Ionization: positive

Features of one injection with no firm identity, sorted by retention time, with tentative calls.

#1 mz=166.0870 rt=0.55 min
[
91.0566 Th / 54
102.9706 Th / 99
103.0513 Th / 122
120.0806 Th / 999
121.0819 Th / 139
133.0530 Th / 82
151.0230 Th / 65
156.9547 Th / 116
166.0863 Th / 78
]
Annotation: [M+H]+ of C9H11NO2; best candidate, uncertain: Phenylalanine, NC(Cc1ccccc1)C(=O)O. This scan alone may not settle the call.
Chance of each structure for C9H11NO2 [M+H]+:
  Phenylalanine, NC(Cc1ccccc1)C(=O)O 0.70
  none of these 0.30
Annotated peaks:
  m/z 166.0863 C9H12NO2+ (precursor)
  m/z 120.0806 C8H10N+ (loss of CH2O2)

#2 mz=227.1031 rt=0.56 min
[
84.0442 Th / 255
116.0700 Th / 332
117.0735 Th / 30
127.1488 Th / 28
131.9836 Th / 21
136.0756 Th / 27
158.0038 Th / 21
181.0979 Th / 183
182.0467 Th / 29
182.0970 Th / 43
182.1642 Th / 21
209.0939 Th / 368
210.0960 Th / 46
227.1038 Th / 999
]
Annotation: Likely formula C10H14N2O4 ([M+H]+, ion C10H15N2O4+). This scan alone may not settle the call.
Annotated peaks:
  m/z 227.1038 C10H15N2O4+ (precursor)
  m/z 181.0979 C9H13N2O2+ (loss of CH2O2)
  m/z 136.0756 C8H10NO+ (loss of C2H5NO3)
  m/z 116.0700 C5H10NO2+
  m/z 84.0442 C4H6NO+

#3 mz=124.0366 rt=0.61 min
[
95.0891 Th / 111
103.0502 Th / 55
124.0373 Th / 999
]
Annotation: Best ion formula, uncertain: C4H7NNaO2+. This scan alone may not settle the call.

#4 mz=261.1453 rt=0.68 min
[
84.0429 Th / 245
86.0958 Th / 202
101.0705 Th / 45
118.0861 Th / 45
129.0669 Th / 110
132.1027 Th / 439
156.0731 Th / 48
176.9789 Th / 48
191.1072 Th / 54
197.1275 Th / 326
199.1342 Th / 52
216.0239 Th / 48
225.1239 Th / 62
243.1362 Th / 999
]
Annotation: The ion is C11H21N2O5+. This scan alone may not settle the call.

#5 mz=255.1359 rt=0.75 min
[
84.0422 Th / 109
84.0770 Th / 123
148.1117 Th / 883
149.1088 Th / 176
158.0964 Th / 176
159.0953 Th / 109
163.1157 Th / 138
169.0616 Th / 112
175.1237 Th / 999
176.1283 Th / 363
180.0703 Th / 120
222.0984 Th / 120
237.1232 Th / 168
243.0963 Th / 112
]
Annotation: [M+H]+ of C12H18N2O4; best candidate, uncertain: pyrraline, NC(CCCCn1c(C=O)ccc1CO)C(=O)O. Likely class: Carboxylic acids and derivatives. This scan alone may not settle the call.
Chance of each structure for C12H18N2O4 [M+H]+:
  pyrraline, NC(CCCCn1c(C=O)ccc1CO)C(=O)O 0.58
  none of these 0.42
Annotated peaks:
  m/z 237.1232 C12H17N2O3+ (loss of H2O)
  m/z 222.0984 C11H14N2O3+•
  m/z 175.1237 C11H15N2+ (loss of CH4O4)
  m/z 169.0616 C7H9N2O3+ (loss of C5H10O)
  m/z 158.0964 C11H12N+ (loss of CH7NO4)
  m/z 148.1117 C10H14N+

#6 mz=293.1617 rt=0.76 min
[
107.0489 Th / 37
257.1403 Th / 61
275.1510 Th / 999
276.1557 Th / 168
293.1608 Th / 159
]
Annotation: Mass differences fit H2O to 275.1510. Tentative formulas, best first: C14H21N4O3+ 0.35. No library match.

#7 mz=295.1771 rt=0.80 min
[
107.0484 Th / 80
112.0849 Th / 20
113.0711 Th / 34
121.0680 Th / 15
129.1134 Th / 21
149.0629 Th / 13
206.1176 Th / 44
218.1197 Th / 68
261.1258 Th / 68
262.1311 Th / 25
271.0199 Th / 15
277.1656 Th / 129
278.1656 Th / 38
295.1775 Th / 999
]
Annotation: Mass differences fit H2O to 277.1656. By mass alone: 113.0711 C5H9N2O+. Formula: undetermined. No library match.

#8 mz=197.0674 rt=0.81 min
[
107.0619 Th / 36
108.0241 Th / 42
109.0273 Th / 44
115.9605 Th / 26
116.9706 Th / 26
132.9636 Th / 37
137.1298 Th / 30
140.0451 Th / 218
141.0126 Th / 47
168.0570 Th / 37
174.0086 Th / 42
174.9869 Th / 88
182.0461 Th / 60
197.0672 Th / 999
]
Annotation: Tentatively 1,7-dimethyluric acid, Cn1c(=O)[nH]c2[nH]c(=O)n(C)c2c1=O or a related isomer (C7H8N4O3, [M+H]+).

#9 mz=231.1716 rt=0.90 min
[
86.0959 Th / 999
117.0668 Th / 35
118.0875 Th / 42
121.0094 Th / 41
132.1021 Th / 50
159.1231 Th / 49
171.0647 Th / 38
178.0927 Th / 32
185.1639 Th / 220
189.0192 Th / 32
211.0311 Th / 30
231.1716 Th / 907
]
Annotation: Likely formula C11H22N2O3 ([M+H]+, ion C11H23N2O3+). Likely class: Carboxylic acids and derivatives. This scan alone may not settle the call.
Chance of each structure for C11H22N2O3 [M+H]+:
  CCCCNCC(=O)NC(C(=O)O)C(C)C 0.30
  H-Ile-Val-OH, CCC(C)C(N)C(=O)NC(C(=O)O)C(C)C 0.03
  Valylleucine, CC(C)CC(NC(=O)C(N)C(C)C)C(=O)O 0.03
  none of these 0.64
Annotated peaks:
  m/z 231.1716 C11H23N2O3+ (precursor)
  m/z 185.1639 C10H21N2O+ (loss of CH2O2)
  m/z 132.1021 C6H14NO2+ (loss of C5H9NO)
  m/z 86.0959 C5H12N+

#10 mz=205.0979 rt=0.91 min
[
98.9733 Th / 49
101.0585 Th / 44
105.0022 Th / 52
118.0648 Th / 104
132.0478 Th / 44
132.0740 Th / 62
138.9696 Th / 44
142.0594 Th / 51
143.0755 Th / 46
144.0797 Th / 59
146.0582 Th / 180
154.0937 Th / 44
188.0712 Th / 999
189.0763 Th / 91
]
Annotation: Likely Tryptophan, NC(Cc1c[nH]c2ccccc12)C(=O)O (C11H12N2O2, [M+H]+). This scan alone may not settle the call.
Chance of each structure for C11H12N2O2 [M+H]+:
  Tryptophan, NC(Cc1c[nH]c2ccccc12)C(=O)O 0.72
  none of these 0.28
Annotated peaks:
  m/z 188.0712 C11H10NO2+ (loss of NH3)
  m/z 144.0797 C10H10N+ (loss of CH3NO2)
  m/z 118.0648 C8H8N+ (*c1c[nH]c2ccccc12)

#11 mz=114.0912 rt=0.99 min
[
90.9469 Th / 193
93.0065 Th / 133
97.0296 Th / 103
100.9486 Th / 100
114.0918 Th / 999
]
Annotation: The ion is C6H12NO+.

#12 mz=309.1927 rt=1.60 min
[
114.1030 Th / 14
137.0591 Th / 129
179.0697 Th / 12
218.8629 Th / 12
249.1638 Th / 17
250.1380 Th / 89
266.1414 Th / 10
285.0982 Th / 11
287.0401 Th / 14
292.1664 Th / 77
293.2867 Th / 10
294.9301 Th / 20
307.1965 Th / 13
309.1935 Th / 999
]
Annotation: Likely formula C15H24N4O3 ([M+H]+, ion C15H25N4O3+).
Chance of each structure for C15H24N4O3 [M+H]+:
  CCOc1ccc(OCC(=O)NCCCCNC(=N)N)cc1 (in silico) 0.11
  COc1cc(CCC(=O)NCCCCNC(=N)N)ccc1O (in silico) 0.03
  none of these 0.86
Annotated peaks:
  m/z 309.1935 C15H25N4O3+ (precursor)
  m/z 292.1664 C15H22N3O3+ (loss of NH3)
  m/z 179.0697 C10H11O3+
  m/z 137.0591 C8H9O2+
  m/z 114.1030 C5H12N3+

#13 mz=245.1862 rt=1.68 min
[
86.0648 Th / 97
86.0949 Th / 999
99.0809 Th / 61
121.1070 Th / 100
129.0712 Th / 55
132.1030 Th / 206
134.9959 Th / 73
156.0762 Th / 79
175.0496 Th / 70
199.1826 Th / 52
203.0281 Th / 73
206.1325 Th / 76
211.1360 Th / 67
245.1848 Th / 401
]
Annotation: The ion is C12H25N2O3+. This scan alone may not settle the call.

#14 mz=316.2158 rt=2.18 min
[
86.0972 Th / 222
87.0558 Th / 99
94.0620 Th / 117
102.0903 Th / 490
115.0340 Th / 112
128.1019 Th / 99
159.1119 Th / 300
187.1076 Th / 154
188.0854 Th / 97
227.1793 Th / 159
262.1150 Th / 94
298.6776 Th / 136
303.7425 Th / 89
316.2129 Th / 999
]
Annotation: By mass alone: 87.0558 C3H7N2O+, 86.0972 C5H12N+. Formula: undetermined. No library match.

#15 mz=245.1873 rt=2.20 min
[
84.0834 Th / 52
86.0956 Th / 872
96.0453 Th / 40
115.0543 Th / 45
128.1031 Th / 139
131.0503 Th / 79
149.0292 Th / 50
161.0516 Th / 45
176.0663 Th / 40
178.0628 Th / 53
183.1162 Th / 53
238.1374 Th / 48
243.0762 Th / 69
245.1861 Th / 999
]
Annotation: Likely formula C12H24N2O3 ([M+H]+, ion C12H25N2O3+). Likely class: Carboxylic acids and derivatives.
Chance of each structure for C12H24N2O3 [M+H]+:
  Leucylleucine, CC(C)CC(N)C(=O)NC(CC(C)C)C(=O)O 0.10
  H-Leu-Ile-OH, CCC(C)C(NC(=O)C(N)CC(C)C)C(=O)O 0.04
  none of these 0.86
Annotated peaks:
  m/z 245.1861 C12H25N2O3+ (precursor)
  m/z 115.0543 C9H7+
  m/z 96.0453 C5H6NO+
  m/z 86.0956 C5H12N+

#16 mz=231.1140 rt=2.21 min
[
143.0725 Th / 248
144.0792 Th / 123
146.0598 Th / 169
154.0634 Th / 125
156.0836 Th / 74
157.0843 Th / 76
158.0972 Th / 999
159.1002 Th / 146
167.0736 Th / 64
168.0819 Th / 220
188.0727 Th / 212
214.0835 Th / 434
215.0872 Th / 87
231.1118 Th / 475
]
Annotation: Likely Tetrahydroharman-3-carboxylic acid, CC1NC(C(=O)O)Cc2c1[nH]c1ccccc21 (C13H14N2O2, [M+H]+). Likely class: Harmala alkaloids. This scan alone may not settle the call.
Chance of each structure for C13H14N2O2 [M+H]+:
  Tetrahydroharman-3-carboxylic acid, CC1NC(C(=O)O)Cc2c1[nH]c1ccccc21 0.80
  none of these 0.20
Annotated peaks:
  m/z 231.1118 C13H15N2O2+ (precursor)
  m/z 158.0972 C11H12N+ (loss of C2H3NO2)
  m/z 146.0598 C9H8NO+ (loss of C4H7NO)
  m/z 143.0725 C10H9N+•

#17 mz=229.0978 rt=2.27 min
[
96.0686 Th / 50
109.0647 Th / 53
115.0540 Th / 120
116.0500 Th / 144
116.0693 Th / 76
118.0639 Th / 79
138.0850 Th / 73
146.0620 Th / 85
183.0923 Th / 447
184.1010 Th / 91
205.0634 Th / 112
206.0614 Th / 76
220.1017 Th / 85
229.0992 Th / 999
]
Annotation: Mass differences fit CH2O2 to 183.0923. Tentative formulas, best first: C13H13N2O2+ 0.92. Top candidate: [M+H]+ of C13H12N2O2. If C13H13N2O2+: fragments: 183.0923 C12H11N2+, 116.0500 C8H6N+, 115.0540 C9H7+, 109.0647 C7H9O+. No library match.

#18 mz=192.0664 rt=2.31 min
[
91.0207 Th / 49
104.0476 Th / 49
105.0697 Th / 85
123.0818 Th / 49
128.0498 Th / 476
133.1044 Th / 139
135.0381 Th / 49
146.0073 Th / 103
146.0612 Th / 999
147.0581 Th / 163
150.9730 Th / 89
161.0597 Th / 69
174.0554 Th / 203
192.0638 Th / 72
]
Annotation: The ion is C10H10NO3+. This scan alone may not settle the call.

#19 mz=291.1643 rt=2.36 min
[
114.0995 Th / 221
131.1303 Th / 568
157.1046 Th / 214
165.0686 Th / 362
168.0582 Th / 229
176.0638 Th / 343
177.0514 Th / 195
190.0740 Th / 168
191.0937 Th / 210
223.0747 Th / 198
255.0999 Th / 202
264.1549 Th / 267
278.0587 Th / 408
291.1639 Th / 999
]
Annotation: Formula: undetermined. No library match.

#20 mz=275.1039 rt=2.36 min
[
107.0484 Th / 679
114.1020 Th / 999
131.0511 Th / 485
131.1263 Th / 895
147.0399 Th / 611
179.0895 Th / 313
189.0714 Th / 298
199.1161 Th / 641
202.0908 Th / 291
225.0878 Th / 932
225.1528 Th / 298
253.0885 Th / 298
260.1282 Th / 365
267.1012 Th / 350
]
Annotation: The ion is C14H15N2O4+. This scan alone may not settle the call. Much of the strong signal is not assigned to this ion.

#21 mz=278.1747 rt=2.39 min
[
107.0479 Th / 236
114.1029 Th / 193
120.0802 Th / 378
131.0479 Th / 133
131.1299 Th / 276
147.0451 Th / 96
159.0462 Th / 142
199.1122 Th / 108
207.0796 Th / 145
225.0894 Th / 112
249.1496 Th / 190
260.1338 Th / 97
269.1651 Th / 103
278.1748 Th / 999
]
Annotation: Likely formula C16H23NO3 ([M+H]+, ion C16H24NO3+).

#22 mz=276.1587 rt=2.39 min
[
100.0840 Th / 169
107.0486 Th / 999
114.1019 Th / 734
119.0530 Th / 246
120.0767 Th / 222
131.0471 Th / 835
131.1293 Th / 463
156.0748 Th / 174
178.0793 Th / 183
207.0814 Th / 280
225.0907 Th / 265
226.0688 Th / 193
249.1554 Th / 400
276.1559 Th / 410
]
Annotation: By mass alone: 131.1293 C5H15N4+, 114.1019 C5H12N3+. Formula: undetermined. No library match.

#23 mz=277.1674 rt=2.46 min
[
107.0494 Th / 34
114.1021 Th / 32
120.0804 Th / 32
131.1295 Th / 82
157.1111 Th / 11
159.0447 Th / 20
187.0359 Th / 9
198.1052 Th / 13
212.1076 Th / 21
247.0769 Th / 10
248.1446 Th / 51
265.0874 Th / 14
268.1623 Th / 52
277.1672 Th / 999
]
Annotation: By mass alone: 131.1295 C5H15N4+, 120.0804 C8H10N+, 114.1021 C5H12N3+. Formula: undetermined. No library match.

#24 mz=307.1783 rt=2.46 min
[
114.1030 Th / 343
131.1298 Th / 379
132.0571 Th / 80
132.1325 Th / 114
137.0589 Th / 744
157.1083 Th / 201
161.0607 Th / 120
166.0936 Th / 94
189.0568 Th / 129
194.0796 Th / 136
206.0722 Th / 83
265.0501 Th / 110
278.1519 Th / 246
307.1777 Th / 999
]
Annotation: By mass alone: 131.1298 C5H15N4+. Formula: undetermined. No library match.

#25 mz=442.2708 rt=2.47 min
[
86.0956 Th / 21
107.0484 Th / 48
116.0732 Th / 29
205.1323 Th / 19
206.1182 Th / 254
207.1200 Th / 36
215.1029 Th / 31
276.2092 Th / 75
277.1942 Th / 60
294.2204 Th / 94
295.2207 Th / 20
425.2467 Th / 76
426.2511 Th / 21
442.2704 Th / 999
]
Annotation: Likely formula C25H35N3O4 ([M+H]+, ion C25H36N3O4+). Likely class: Phenols.
Chance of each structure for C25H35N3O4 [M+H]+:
  NCCCCN(CCCNC(=O)CCc1ccc(O)cc1)C(=O)CCc1ccc(O)cc1 (in silico) 0.11
  O=C(CCc1ccc(O)cc1)NCCCCNCCCNC(=O)CCc1ccc(O)cc1 (in silico) 0.05
  none of these 0.84
Annotated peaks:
  m/z 442.2704 C25H36N3O4+ (precursor)
  m/z 294.2204 C21H28N+
  m/z 277.1942 C21H25+
  m/z 276.2092 C18H28O2+•
  m/z 215.1029 C9H15N2O4+
  m/z 206.1182 C12H16NO2+
  m/z 205.1323 C12H17N2O+
  m/z 107.0484 C7H7O+
  m/z 86.0956 C5H12N+

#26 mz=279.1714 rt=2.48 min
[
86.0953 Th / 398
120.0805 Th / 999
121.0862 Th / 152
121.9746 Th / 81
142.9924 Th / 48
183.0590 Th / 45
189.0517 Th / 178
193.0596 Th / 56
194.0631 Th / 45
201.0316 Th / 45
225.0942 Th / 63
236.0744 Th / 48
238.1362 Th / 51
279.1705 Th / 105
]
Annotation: Tentatively H-Leu-Phe-OH, CC(C)CC(N)C(=O)NC(Cc1ccccc1)C(=O)O or a related isomer (C15H22N2O3, [M+H]+). Likely class: Carboxylic acids and derivatives.
Chance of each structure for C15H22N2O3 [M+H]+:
  H-Leu-Phe-OH, CC(C)CC(N)C(=O)NC(Cc1ccccc1)C(=O)O 0.21
  H-Ile-Phe, CCC(C)C(N)C(=O)NC(Cc1ccccc1)C(=O)O 0.04
  none of these 0.75
Annotated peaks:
  m/z 279.1705 C15H23N2O3+ (precursor)
  m/z 193.0596 C9H9N2O3+ (loss of C6H14)
  m/z 120.0805 C8H10N+
  m/z 86.0953 C5H12N+

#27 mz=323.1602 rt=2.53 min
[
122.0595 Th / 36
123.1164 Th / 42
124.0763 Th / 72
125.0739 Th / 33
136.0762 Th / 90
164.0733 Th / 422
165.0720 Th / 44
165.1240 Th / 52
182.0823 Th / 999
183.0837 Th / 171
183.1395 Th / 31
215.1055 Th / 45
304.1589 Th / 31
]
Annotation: Best ion formula, uncertain: C16H23N2O5+. This scan alone may not settle the call.

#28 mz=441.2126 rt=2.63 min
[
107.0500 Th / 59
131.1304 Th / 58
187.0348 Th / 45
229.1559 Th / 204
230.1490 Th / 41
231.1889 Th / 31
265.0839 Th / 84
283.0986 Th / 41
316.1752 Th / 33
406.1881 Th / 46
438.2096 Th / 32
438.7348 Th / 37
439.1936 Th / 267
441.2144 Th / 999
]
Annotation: By mass alone: 107.0500 C7H7O+. Formula: undetermined. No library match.

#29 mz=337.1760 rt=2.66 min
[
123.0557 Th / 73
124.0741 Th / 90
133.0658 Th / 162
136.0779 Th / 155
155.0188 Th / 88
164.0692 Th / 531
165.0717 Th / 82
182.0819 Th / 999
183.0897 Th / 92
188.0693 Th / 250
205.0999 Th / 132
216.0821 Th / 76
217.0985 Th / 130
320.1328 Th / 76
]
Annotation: Likely formula C17H24N2O5 ([M+H]+, ion C17H25N2O5+).
Annotated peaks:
  m/z 205.0999 C16H13+
  m/z 188.0693 C11H10NO2+
  m/z 182.0819 C9H12NO3+
  m/z 133.0658 C9H9O+
  m/z 123.0557 C6H7N2O+
